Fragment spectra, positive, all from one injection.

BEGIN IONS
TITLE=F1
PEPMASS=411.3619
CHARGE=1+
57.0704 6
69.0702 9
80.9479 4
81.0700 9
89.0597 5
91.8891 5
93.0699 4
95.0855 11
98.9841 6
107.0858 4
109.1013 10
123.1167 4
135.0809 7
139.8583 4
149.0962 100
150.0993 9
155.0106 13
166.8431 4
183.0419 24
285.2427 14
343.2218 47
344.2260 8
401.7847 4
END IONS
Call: Ion C29H47O+, likely [M+H]+ of C29H46O; structure open. Likely class: Prenol lipids. It comes off at 5.7 min.
Assigned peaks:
- 149.0962: C10H13O+
- 135.0809: C9H11O+
- 123.1167: C9H15+
- 109.1013: C8H13+
- 95.0855: C7H11+
- 93.0699: C7H9+
- 81.0700: C6H9+
- 69.0702: C5H9+
- 57.0704: C4H9+
Chance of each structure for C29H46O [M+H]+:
- CC(C)=CCCC(C)CCCC(C)=CCCC1(C)CCc2cc(C)c(C)c(C)c2O1 27%
- CC(C)=CCCC(C)=CCCC(C)CCCC1(C)CCc2c(C)cc(C)c(C)c2O1 (in silico) 13%
- something else 60%

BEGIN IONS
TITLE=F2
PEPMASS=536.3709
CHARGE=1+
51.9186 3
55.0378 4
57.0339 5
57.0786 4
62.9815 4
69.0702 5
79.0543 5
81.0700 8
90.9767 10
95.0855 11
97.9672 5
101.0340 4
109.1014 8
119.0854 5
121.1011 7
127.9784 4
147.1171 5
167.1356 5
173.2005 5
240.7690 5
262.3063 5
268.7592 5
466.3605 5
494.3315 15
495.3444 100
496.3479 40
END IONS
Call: Best ion formula, uncertain: C27H55NO7P+. It comes off at 5.7 min.
Assigned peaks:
- 495.3444: C25H52O7P+ (loss of C2H3N)
- 147.1171: C11H15+
- 121.1011: C9H13+
- 119.0854: C9H11+
- 109.1014: C8H13+
- 95.0855: C7H11+
- 81.0700: C6H9+
- 79.0543: C6H7+
- 69.0702: C5H9+
- 57.0339: C3H5O+

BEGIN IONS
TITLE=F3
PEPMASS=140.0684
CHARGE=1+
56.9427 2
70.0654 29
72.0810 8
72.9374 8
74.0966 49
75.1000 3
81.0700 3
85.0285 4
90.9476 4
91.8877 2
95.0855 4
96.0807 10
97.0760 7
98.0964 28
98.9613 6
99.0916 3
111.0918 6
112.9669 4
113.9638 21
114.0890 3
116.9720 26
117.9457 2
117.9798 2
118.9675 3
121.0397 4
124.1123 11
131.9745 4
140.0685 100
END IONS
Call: Low-mass fragments fit 72.0810 C4H10N+, 70.0654 C4H8N+. No formula scored well. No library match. It comes off at 5.8 min.

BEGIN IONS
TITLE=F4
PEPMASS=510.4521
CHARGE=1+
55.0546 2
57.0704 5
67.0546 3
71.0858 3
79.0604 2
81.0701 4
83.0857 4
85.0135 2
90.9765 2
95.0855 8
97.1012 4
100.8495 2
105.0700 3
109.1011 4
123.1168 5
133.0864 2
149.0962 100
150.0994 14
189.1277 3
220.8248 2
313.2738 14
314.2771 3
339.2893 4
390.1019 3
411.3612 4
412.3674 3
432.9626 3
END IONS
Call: Formula candidates: C31H60NO4+, score 0.79. Assuming C31H60NO4+: fragments: 411.3612 C29H47O+, 339.2893 C21H39O3+, 313.2738 C19H37O3+, 149.0962 C10H13O+, 123.1168 C9H15+, 109.1011 C8H13+, 97.1012 C7H13+, 95.0855 C7H11+, 83.0857 C6H11+, 81.0701 C6H9+, 57.0704 C4H9+. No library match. It comes off at 5.8 min.

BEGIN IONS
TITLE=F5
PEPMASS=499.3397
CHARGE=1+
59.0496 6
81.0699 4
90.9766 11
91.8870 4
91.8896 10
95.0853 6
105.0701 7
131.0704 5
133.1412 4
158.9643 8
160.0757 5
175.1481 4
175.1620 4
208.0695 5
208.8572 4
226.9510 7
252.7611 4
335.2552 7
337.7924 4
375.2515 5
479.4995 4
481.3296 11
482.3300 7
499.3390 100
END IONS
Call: Composition C29H48NaO5+; not identified further. This scan alone may not settle the call. It comes off at 5.9 min.

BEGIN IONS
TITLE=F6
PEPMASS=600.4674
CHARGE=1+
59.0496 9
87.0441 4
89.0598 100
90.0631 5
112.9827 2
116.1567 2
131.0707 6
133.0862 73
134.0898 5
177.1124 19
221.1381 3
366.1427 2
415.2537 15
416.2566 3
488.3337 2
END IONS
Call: [M+NH4]+ of C30H62O10; probably Polidocanol, CCCCCCCCCCCCOCCOCCOCCOCCOCCOCCOCCOCCOCCO or a near isomer. Likely class: Organooxygen compounds. It comes off at 5.9 min.
Assigned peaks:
- 415.2537: C18H39O10+ (loss of C12H27N)
- 177.1124: C8H17O4+
- 133.0862: C6H13O3+
- 131.0707: C6H11O3+
- 89.0598: C4H9O2+
- 87.0441: C4H7O2+
- 59.0496: C3H7O+
Chance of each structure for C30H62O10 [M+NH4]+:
- Polidocanol, CCCCCCCCCCCCOCCOCCOCCOCCOCCOCCOCCOCCOCCO 85%
- something else 15%

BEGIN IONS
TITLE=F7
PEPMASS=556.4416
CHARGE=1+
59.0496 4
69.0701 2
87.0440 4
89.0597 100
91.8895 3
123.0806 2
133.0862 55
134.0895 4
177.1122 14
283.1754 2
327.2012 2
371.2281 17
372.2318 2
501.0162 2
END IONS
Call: [M+NH4]+ of C28H58O9; probably Octaethylene glycol monododecyl ether, CCCCCCCCCCCCOCCOCCOCCOCCOCCOCCOCCOCCO or a near isomer. Likely class: Organooxygen compounds. It comes off at 5.9 min.
Assigned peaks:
- 371.2281: C16H35O9+ (loss of C12H27N)
- 177.1122: C8H17O4+
- 133.0862: C6H13O3+
- 89.0597: C4H9O2+
- 59.0496: C3H7O+
Chance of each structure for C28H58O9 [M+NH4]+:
- Octaethylene glycol monododecyl ether, CCCCCCCCCCCCOCCOCCOCCOCCOCCOCCOCCOCCO 73%
- something else 27%

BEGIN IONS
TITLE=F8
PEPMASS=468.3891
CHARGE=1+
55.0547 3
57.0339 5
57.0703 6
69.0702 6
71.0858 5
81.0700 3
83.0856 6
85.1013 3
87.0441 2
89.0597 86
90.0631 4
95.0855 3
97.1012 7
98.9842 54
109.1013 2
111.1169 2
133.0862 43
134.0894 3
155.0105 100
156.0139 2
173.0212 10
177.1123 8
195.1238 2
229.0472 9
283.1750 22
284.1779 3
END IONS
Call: Ion C24H54NO7+, likely [M+NH4]+ of C24H50O7; structure open. Much of the strong signal is not assigned to this ion. It comes off at 5.9 min.

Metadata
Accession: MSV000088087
